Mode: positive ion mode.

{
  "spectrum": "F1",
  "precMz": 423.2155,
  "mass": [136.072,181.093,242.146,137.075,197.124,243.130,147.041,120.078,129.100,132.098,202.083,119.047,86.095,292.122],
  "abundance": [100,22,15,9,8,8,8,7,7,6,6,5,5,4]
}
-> Small ions: 86.095 C5H12N+. RT = 2.9 min

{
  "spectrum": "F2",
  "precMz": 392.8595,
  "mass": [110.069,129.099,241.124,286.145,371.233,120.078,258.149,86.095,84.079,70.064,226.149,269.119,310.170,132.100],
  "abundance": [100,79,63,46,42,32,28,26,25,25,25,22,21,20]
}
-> Small ions: 86.095 C5H12N+, 84.079 C5H10N+, 70.064 C4H8N+. Commonly read as 86.095 (leucine or isoleucine immonium), 84.079 (lysine or pipecolate immonium), 70.064 (proline immonium), though other structures fit. RT = 2.9 min

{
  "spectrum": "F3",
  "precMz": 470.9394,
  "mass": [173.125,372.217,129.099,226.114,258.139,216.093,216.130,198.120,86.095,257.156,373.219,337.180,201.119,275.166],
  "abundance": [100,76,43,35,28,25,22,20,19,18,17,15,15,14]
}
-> Small ions: 86.095 C5H12N+. Commonly read as 86.095 (leucine or isoleucine immonium), though other structures fit. RT = 2.9 min

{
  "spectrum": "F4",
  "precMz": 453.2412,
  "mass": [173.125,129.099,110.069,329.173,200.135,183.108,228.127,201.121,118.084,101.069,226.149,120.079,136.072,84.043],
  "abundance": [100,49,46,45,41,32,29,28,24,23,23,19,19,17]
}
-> No confident match or formula. RT = 2.9 min

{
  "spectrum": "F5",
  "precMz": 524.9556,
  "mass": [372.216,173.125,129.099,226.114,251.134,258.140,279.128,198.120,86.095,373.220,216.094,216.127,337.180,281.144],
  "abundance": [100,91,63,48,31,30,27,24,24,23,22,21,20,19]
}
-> Small ions: 86.095 C5H12N+. Commonly read as 86.095 (leucine or isoleucine immonium), though other structures fit. RT = 2.9 min

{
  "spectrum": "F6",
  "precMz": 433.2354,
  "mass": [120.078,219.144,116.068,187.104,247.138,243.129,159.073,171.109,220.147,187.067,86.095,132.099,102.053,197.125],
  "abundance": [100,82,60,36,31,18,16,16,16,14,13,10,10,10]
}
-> Small ions: 102.053 C4H8NO2+, 86.095 C5H12N+. RT = 2.9 min

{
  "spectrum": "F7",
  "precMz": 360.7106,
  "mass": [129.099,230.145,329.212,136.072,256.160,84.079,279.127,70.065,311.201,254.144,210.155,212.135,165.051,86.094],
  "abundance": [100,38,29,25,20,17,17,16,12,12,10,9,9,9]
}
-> Small ions: 86.094 C5H12N+, 84.079 C5H10N+, 70.065 C4H8N+. Commonly read as 84.079 (lysine or pipecolate immonium), 70.065 (proline immonium), though other structures fit. RT = 2.9 min

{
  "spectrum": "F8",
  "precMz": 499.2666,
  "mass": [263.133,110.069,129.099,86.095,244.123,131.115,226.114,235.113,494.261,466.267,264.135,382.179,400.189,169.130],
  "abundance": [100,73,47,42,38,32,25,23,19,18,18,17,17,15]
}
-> Small ions: 86.095 C5H12N+. Commonly read as 86.095 (leucine or isoleucine immonium), though other structures fit. RT = 3.0 min

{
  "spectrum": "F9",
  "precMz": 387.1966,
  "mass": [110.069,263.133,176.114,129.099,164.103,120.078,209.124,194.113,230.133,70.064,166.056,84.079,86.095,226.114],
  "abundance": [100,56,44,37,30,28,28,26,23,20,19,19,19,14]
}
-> Small ions: 86.095 C5H12N+, 84.079 C5H10N+, 70.064 C4H8N+. Commonly read as 86.095 (leucine or isoleucine immonium), 84.079 (lysine or pipecolate immonium), 70.064 (proline immonium), though other structures fit. RT = 3.0 min

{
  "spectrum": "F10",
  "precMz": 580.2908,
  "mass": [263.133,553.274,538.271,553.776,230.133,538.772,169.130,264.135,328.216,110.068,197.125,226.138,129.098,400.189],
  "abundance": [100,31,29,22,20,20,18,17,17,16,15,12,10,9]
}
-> Not annotated. RT = 3.0 min

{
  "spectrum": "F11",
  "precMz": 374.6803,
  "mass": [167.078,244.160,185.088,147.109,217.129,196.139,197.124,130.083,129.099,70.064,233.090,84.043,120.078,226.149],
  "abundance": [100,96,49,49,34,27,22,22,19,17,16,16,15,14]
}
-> Small ions: 70.064 C4H8N+. Commonly read as 70.064 (proline immonium), though other structures fit. RT = 3.0 min

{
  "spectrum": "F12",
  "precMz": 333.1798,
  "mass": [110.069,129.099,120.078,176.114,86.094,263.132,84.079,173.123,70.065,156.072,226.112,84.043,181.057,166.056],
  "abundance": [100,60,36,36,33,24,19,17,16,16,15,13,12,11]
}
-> Best ion formula, uncertain: C18H25N2O4+. This ion alone may not settle the call. RT = 3.0 min

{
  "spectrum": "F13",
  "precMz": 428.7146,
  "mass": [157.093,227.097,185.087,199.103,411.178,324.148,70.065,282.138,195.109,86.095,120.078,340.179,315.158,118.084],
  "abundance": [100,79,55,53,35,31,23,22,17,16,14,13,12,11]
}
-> Small ions: 86.095 C5H12N+, 70.065 C4H8N+. Commonly read as 86.095 (leucine or isoleucine immonium), 70.065 (proline immonium), though other structures fit. RT = 3.0 min

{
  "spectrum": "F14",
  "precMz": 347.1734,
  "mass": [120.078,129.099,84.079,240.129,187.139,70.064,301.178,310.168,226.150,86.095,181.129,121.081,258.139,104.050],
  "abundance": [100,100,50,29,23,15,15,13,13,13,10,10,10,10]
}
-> Small ions: 86.095 C5H12N+, 84.079 C5H10N+, 70.064 C4H8N+. Commonly read as 84.079 (lysine or pipecolate immonium), 70.064 (proline immonium), though other structures fit. RT = 3.0 min

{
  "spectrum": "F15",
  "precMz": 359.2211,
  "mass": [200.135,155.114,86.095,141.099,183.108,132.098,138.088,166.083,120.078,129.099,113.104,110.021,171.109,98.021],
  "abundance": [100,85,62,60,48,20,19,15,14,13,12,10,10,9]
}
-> Small ions: 86.095 C5H12N+. Commonly read as 86.095 (leucine or isoleucine immonium), though other structures fit. RT = 3.1 min

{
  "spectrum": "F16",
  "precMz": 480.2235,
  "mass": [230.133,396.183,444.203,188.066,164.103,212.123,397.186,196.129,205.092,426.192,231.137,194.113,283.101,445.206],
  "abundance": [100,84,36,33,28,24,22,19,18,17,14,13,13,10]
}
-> Precursor loses 2 H2O to 444.203, 3 H2O to 426.192. RT = 3.1 min

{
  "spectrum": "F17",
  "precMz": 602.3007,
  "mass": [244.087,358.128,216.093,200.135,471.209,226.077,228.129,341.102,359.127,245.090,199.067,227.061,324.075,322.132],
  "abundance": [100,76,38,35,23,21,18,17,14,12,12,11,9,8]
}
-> Candidate ion formulas, none certain: C35H44N3O4S+ (score 0.09, explains 100%). RT = 3.1 min

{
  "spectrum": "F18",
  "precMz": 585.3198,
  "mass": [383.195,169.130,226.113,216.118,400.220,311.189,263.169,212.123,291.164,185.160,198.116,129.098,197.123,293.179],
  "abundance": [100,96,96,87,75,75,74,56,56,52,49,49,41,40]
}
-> Likely formula C26H44N6O9 ([M+H]+, ion C26H45N6O9+). Likely class: Carboxylic acids and derivatives. A better scan would help confirm this. (p = 0.85). RT = 3.1 min.
Candidates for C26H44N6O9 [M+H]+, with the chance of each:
- CC(C)CC(NC(=O)C(NC(=O)C1CCCN1C(=O)C(CCC(=O)O)NC(=O)C(N)CCC(N)=O)C(C)C)C(=O)O: 0.27
- none of these: 0.73
Peaks:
- 197.123 C5H17N4O4+
- 212.123 C6H18N3O5+
- 226.113 C5H16N5O5+
- 263.169 C10H23N4O4+
- 291.164 C11H23N4O5+
- 293.179 C11H25N4O5+
- 311.189 C11H27N4O6+

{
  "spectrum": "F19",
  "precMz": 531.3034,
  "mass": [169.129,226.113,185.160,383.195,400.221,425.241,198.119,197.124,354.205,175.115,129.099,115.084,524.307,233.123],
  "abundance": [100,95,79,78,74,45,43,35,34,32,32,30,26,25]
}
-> Unknown. RT = 3.1 min

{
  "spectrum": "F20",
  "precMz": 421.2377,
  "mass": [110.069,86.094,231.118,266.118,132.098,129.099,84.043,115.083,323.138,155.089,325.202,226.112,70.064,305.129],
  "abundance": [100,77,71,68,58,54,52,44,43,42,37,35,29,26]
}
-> Small ions: 86.094 C5H12N+, 70.064 C4H8N+. Commonly read as 86.094 (leucine or isoleucine immonium), 70.064 (proline immonium), though other structures fit. RT = 3.1 min

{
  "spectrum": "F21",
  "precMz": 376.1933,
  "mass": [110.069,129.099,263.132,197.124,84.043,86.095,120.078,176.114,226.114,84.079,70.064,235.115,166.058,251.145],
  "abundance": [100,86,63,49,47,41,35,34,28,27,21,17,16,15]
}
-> Small ions: 86.095 C5H12N+, 84.079 C5H10N+, 70.064 C4H8N+. Commonly read as 86.095 (leucine or isoleucine immonium), 84.079 (lysine or pipecolate immonium), 70.064 (proline immonium), though other structures fit. RT = 3.1 min

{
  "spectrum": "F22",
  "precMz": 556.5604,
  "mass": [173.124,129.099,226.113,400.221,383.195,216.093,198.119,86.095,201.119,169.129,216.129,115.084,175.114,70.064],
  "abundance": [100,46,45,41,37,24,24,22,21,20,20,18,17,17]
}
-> Small ions: 86.095 C5H12N+, 70.064 C4H8N+. Commonly read as 86.095 (leucine or isoleucine immonium), 70.064 (proline immonium), though other structures fit. RT = 3.1 min

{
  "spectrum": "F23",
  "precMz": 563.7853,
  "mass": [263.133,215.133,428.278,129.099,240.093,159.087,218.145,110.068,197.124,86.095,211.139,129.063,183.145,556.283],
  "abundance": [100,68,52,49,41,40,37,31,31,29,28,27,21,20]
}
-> Small ions: 86.095 C5H12N+. Commonly read as 86.095 (leucine or isoleucine immonium), though other structures fit. RT = 3.1 min

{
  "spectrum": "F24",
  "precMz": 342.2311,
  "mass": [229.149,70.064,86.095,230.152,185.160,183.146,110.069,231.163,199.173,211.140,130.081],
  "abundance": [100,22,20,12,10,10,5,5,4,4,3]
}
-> Small ions: 86.095 C5H12N+, 70.064 C4H8N+. Commonly read as 86.095 (leucine or isoleucine immonium), 70.064 (proline immonium), though other structures fit. RT = 3.2 min

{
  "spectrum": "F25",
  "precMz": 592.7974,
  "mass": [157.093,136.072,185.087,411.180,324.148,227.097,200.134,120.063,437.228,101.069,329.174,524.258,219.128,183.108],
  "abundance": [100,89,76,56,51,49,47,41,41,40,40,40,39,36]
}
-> Small ions: 101.069 C4H9N2O+. RT = 3.2 min

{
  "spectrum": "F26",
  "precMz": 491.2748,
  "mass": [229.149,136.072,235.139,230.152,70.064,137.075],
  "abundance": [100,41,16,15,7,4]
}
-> Best ion formula, uncertain: C25H37N4O6+. The selected precursor is its M+2 isotope peak. RT = 3.2 min

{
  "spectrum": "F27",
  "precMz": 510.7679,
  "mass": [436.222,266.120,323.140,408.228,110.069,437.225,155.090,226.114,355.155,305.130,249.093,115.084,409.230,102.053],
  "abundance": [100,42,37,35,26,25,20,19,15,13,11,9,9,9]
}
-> Small ions: 102.053 C4H8NO2+. RT = 3.2 min

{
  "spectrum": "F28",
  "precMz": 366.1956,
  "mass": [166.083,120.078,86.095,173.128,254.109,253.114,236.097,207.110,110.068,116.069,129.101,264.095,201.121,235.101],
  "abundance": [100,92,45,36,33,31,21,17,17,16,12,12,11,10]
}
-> Small ions: 116.069 C5H10NO2+, 86.095 C5H12N+. Commonly read as 86.095 (leucine or isoleucine immonium), though other structures fit. RT = 3.2 min

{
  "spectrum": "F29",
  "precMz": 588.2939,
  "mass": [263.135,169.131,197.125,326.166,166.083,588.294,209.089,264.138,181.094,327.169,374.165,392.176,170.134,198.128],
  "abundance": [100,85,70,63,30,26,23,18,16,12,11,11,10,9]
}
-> [M+H]+ of C29H41N5O8; a weak lead is CC(C)C(NC(=O)C1CCCN1)C(=O)NC(CCC(=O)O)C(=O)N1CCCC1C(=O)NC(Cc1ccccc1)C(=O)O or something close to it. A better scan would help confirm this. (p = 0.55). RT = 3.2 min.
Candidates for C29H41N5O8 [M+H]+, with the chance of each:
- CC(C)C(NC(=O)C1CCCN1)C(=O)NC(CCC(=O)O)C(=O)N1CCCC1C(=O)NC(Cc1ccccc1)C(=O)O: 0.55
- none of these: 0.45

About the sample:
Source: Mus musculus
Mass spectrometer: impact
Method: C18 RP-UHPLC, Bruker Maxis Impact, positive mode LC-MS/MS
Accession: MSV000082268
